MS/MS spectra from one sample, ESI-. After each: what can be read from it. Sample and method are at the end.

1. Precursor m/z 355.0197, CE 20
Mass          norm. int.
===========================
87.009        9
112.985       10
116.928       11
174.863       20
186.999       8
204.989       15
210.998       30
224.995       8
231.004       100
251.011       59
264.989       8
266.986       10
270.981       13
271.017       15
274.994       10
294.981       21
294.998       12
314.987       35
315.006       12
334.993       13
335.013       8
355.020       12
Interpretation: Precursor loses C2H4O2 to 294.998. Eluted at 13.7 min.

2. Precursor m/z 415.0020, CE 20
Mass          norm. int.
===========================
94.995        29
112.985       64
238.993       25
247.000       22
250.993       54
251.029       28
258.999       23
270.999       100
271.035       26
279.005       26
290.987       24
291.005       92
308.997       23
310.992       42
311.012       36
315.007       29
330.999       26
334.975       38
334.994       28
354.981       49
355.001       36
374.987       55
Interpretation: Precursor loses C2H4O2 to 354.981. The spectrum may be mixed. Eluted at 13.5 min.

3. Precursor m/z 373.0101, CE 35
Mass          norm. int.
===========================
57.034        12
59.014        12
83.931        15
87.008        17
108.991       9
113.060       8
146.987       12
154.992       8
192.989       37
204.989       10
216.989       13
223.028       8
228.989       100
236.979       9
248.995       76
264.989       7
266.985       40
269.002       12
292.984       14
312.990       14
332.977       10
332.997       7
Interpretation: No confident match or formula. Eluted at 13.7 min.

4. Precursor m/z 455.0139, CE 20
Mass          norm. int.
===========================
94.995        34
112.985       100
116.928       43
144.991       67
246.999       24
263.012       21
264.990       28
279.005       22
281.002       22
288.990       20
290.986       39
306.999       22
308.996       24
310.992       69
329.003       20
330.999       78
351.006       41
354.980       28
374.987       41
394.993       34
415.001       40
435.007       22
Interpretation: Precursor loses HF to 435.007. Eluted at 13.6 min.

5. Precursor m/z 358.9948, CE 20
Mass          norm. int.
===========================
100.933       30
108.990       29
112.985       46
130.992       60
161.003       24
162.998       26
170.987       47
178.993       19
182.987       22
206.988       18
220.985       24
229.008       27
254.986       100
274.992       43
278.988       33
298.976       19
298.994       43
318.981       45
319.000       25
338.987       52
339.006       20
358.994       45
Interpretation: Likely metal adduct ion. A better scan would help confirm this. Eluted at 13.5 min.

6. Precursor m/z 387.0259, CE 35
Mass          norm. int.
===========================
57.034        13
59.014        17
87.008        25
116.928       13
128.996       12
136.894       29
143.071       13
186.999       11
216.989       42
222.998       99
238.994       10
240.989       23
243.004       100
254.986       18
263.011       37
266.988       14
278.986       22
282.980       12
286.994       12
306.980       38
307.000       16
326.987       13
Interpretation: Not annotated. The spectrum may be mixed. Eluted at 13.6 min.

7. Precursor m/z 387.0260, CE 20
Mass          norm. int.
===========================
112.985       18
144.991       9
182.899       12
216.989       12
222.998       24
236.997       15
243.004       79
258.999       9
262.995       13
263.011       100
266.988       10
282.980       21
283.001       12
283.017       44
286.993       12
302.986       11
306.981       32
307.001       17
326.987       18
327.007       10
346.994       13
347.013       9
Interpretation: Unassigned. The spectrum may be mixed. Eluted at 13.4 min.

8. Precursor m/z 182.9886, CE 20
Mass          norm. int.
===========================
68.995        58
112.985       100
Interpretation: Composition C3HF6O2-; not identified further. Eluted at 13.5 min.
Assigned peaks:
  68.995: CF3-
  112.985: C2F3O2- (loss of CHF3)

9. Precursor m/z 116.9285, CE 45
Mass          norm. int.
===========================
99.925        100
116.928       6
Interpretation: Likely inorganic or metal-containing ion. A better scan would help confirm this. Eluted at 13.7 min.

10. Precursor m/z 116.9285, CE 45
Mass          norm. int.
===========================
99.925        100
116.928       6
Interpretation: Likely inorganic or metal-containing ion. A better scan would help confirm this. Eluted at 13.5 min.

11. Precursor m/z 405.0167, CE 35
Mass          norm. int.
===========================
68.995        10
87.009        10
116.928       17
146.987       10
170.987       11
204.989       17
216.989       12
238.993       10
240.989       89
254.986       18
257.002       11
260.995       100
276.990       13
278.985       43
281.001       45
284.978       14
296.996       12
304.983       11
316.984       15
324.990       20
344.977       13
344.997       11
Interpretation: Likely metal adduct ion. Eluted at 13.7 min.

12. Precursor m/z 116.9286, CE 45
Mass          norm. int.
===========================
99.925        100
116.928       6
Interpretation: Likely inorganic or metal-containing ion. A better scan would help confirm this. Eluted at 13.5 min.

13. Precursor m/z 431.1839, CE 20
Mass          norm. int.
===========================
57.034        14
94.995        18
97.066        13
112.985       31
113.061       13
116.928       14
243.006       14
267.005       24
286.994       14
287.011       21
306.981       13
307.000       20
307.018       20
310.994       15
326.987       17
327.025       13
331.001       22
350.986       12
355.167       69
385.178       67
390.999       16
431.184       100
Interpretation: Precursor loses CH2O2 to 385.178. Eluted at 13.4 min.

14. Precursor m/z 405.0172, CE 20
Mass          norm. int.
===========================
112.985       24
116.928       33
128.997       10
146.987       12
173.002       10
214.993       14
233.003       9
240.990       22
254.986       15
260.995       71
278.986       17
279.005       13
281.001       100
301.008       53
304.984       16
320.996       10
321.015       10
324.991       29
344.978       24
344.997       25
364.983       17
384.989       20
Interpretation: Unknown. Eluted at 13.5 min.

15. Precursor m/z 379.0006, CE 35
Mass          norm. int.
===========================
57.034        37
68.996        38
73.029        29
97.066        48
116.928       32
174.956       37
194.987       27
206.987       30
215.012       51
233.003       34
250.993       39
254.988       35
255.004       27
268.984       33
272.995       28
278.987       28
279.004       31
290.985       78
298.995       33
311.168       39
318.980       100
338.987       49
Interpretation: No annotation. The spectrum may be mixed. Eluted at 13.6 min.

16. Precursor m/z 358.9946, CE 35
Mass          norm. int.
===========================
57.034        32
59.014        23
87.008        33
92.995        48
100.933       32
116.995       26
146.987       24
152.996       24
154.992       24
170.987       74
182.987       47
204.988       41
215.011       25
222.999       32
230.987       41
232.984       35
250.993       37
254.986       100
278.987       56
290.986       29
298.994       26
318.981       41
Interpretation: Likely metal adduct ion. Eluted at 13.6 min.

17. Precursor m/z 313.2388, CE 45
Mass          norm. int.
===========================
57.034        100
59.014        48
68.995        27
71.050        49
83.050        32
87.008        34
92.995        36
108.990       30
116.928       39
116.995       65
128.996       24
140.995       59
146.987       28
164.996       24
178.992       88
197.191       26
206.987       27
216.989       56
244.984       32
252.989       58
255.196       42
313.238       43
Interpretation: Ion C18H33O4-, likely [M-H]- of C18H34O4; structure open. Much of the strong signal is not assigned to this ion. Eluted at 13.4 min.

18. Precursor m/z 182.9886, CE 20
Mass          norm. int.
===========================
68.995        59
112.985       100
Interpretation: Best ion formula, uncertain: C3HF6O2-. Eluted at 13.6 min.
Assigned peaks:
  68.995: CF3-
  112.985: C2F3O2- (loss of CHF3)

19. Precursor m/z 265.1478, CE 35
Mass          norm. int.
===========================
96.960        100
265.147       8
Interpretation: [M-H]- of C12H26O4S; probably Dodecyl sulfate, CCCCCCCCCCCCOS(=O)(=O)O or a near isomer. Likely class: Organic sulfuric acids and derivatives. Eluted at 13.6 min.
Ranked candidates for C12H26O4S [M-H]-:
  Dodecyl sulfate, CCCCCCCCCCCCOS(=O)(=O)O (0.79)
  other (0.21)
Assigned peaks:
  96.960: HO4S-
  265.147: C12H25O4S- (precursor)

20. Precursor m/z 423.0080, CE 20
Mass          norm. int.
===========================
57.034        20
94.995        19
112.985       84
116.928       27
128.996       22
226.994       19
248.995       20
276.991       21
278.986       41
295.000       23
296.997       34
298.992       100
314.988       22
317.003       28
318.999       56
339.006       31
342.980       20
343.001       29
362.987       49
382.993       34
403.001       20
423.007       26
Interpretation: Precursor loses HF to 403.001. Eluted at 13.6 min.

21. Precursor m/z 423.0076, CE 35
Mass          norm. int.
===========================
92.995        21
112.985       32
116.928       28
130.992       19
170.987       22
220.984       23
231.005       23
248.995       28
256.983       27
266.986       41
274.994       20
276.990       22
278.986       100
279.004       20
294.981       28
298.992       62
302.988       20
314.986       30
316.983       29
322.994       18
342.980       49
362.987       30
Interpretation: Unknown. Eluted at 13.7 min.

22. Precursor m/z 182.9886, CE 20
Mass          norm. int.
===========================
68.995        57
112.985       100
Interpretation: Composition C3HF6O2-; not identified further. Eluted at 13.4 min.
Assigned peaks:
  68.995: CF3-
  112.985: C2F3O2- (loss of CHF3)

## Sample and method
Sample origin: Homo sapiens
MS platform: Thermo Orbitrap Fusion Lumos Tribrid
Preparation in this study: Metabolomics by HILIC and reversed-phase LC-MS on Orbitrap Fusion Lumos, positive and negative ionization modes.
This injection: treatment: untreated control; material: CAR-T cells; method: reversed-phase negative mode; health: leukemia, short-term responder to CD19 CAR T therapy
Title: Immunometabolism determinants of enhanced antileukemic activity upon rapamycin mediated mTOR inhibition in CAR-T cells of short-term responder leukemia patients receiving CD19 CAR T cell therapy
